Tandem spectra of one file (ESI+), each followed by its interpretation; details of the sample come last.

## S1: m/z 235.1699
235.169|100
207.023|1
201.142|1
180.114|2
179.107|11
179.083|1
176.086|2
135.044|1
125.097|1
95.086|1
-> Ion formula probably C15H23O2+. Eluted at 7.1 min.
Annotated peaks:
m/z 95.086 C7H11+ loss of C8H12O2
m/z 125.097 C8H13O+ loss of C7H10O
m/z 135.044 C8H7O2+ loss of C7H16
m/z 179.107 C11H15O2+ loss of C4H8
m/z 235.169 C15H23O2+ (precursor)

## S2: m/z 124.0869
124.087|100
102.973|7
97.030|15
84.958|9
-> Ion formula probably C6H10N3+. Eluted at 7.3 min.

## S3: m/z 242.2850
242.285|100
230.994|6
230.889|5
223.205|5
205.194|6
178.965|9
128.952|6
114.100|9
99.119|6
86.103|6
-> The ion is C16H36N+. A better scan would help confirm this. Eluted at 7.3 min.

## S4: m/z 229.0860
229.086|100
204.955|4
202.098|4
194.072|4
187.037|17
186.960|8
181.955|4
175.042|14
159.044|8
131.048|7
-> Likely formula C14H12O3 ([M+H]+, ion C14H13O3+). Eluted at 7.6 min.

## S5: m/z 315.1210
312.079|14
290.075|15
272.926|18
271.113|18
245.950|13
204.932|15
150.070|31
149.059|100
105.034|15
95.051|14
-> Tentatively Diethylene glycol dibenzoate, O=C(OCCOCCOC(=O)c1ccccc1)c1ccccc1 (C18H18O5, [M+H]+). Much of the strong signal is not assigned to this ion. Eluted at 7.6 min.

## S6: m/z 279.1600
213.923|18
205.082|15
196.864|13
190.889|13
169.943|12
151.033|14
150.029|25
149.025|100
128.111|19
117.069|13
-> The ion is C16H23O4+. Much of the strong signal is not assigned to this ion. Eluted at 7.8 min.

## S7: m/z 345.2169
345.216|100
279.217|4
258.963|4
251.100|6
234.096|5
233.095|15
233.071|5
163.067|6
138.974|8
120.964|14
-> Ion formula probably C16H35NaO4P+. A better scan would help confirm this. Eluted at 7.8 min.

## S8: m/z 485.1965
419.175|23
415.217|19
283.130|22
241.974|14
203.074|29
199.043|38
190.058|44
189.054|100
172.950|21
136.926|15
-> The ion is C30H29O6+. A better scan would help confirm this. Much of the strong signal is not assigned to this ion. Eluted at 7.8 min.

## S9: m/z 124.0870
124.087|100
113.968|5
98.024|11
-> The ion is C6H10N3+. A better scan would help confirm this. Eluted at 7.8 min.

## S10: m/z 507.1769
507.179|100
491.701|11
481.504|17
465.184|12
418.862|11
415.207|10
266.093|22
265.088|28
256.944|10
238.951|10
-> Ion formula probably C30H28NaO6+. A better scan would help confirm this. Eluted at 7.8 min.

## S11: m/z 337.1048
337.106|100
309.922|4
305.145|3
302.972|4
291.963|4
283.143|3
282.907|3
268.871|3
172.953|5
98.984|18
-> Ion formula probably C18H18NaO5+. Another ion of the same compound would help confirm this. Eluted at 7.8 min.

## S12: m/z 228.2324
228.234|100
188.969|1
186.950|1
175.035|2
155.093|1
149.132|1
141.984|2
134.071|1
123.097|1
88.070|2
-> Ion formula probably C14H30NO+. A better scan would help confirm this. Eluted at 7.9 min.

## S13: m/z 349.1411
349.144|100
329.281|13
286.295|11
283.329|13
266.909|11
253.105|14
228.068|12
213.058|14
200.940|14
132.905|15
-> Ion formula probably C20H22NaO4+. Another ion of the same compound would help confirm this. Eluted at 8.0 min.

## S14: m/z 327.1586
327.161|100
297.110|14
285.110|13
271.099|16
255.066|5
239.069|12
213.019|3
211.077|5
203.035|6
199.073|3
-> Ion formula probably C20H23O4+. Eluted at 8.0 min.
Candidates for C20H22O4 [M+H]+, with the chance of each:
0.09 C=CCc1cc(OC)c(O)c(-c2cc(CC=C)c(O)c(OC)c2)c1
0.05 C=CCc1cc(O)c(-c2c(O)cc(CC=C)cc2OC)c(OC)c1
0.86 not listed
Annotated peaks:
m/z 203.035 C11H7O4+ loss of C9H16
m/z 211.077 C14H11O2+ loss of C6H12O2
m/z 239.069 C15H11O3+ loss of C5H12O
m/z 255.066 C15H11O4+ loss of C5H12
m/z 271.099 C16H15O4+ loss of C4H8
m/z 285.110 C17H17O4+ loss of C3H6
m/z 297.110 C18H17O4+ loss of C2H6
m/z 327.161 C20H23O4+ (precursor)

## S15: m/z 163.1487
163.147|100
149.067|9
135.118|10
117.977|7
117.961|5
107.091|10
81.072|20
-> The ion is C12H19+. A better scan would help confirm this. Eluted at 8.0 min.

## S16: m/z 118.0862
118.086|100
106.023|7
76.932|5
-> The ion is C5H12NO2+. A better scan would help confirm this. Eluted at 8.1 min.

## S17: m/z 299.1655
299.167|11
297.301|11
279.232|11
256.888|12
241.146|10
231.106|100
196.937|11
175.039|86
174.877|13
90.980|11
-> The ion is C19H23O3+. A better scan would help confirm this. Much of the strong signal is not assigned to this ion. Eluted at 8.1 min.

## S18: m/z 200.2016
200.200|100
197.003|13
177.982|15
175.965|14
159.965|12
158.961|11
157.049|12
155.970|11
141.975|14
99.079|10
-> Ion formula probably C12H26NO+. A better scan would help confirm this. Much of the strong signal is not assigned to this ion. Eluted at 8.2 min.

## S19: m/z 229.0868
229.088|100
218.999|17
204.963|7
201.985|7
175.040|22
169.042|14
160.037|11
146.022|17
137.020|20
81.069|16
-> The ion is C14H13O3+. A better scan would help confirm this. Eluted at 8.3 min.

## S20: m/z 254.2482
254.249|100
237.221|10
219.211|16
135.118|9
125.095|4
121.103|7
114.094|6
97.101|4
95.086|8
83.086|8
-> Probably FA 16:1 amide, C16H31NO, as [M+H]+. Eluted at 8.3 min.
Annotated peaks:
m/z 83.086 C6H11+ loss of C10H21NO
m/z 95.086 C7H11+ loss of C9H21NO
m/z 97.101 C7H13+ loss of C9H19NO
m/z 125.095 C8H13O+ loss of C8H19N
m/z 135.118 C10H15+ loss of C6H17NO
m/z 219.211 C16H27+ loss of H2O + NH3
m/z 237.221 C16H29O+ loss of NH3
m/z 254.249 C16H32NO+ (precursor)

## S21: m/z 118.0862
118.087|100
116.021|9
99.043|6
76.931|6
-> The ion is C5H12NO2+. Eluted at 8.5 min.

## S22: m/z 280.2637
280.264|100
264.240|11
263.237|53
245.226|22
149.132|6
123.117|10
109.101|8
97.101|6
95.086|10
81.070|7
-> A weak lead: FA 18:2 amide, C18H33NO, [M+H]+. Eluted at 8.6 min.
Annotated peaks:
m/z 81.070 C6H9+ loss of C12H25NO
m/z 95.086 C7H11+ loss of C11H23NO
m/z 97.101 C7H13+ loss of C11H21NO
m/z 109.101 C8H13+ loss of C10H21NO
m/z 123.117 C9H15+ loss of C9H19NO
m/z 149.132 C11H17+ loss of C7H17NO
m/z 245.226 C18H29+ loss of H2O + NH3
m/z 263.237 C18H31O+ loss of NH3
m/z 280.264 C18H34NO+ (precursor)

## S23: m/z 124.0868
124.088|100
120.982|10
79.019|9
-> Ion formula probably C6H10N3+. A better scan would help confirm this. Eluted at 8.7 min.

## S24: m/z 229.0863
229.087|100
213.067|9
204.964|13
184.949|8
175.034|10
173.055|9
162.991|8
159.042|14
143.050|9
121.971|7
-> Ion formula probably C14H13O3+. Eluted at 8.7 min.

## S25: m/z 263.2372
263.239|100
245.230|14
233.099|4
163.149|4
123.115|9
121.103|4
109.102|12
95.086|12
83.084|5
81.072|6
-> The ion is C18H31O+. Eluted at 8.8 min.

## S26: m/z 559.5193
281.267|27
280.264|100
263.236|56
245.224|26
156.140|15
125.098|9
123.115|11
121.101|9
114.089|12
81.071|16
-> Probably FA 18:2 amide, C18H33NO, as [2M+H]+. Another ion of the same compound would help confirm this. Eluted at 8.8 min.
Annotated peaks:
m/z 81.071 C6H9+
m/z 121.101 C9H13+
m/z 123.115 C9H15+
m/z 263.236 C18H31O+
m/z 280.264 C18H34NO+

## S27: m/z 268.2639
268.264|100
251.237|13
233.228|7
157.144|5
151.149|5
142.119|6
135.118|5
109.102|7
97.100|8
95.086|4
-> Ion formula probably C17H34NO+. Eluted at 8.8 min.

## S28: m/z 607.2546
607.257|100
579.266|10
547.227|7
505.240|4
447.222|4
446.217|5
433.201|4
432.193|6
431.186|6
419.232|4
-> Ion formula probably C35H35N4O6+. A better scan would help confirm this. Eluted at 8.9 min.
Annotated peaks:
m/z 547.227 C34H31N2O5+ loss of CH4N2O
m/z 607.257 C35H35N4O6+ (precursor)

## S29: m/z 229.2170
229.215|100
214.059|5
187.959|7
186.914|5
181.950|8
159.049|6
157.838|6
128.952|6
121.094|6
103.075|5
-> Ion formula probably C14H29O2+. A better scan would help confirm this. Eluted at 9.0 min.

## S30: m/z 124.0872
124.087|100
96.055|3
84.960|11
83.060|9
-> The ion is C6H10N3+. Eluted at 9.2 min.
Annotated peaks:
m/z 83.060 C4H7N2+ loss of C2H3N
m/z 96.055 C4H6N3+ loss of C2H4
m/z 124.087 C6H10N3+ (precursor)

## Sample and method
Sample origin: Citrus sinensis
Acquired on: maXis 4G
Preparation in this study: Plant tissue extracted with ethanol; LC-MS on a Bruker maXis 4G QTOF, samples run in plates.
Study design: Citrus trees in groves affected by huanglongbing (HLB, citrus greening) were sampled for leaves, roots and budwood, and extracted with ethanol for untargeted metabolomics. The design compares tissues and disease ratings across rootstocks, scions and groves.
Material: Leaf
Genotype: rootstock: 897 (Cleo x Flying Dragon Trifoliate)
Health: Sick
Hlb disease rating: 4
Strain: Ruby Red
Project: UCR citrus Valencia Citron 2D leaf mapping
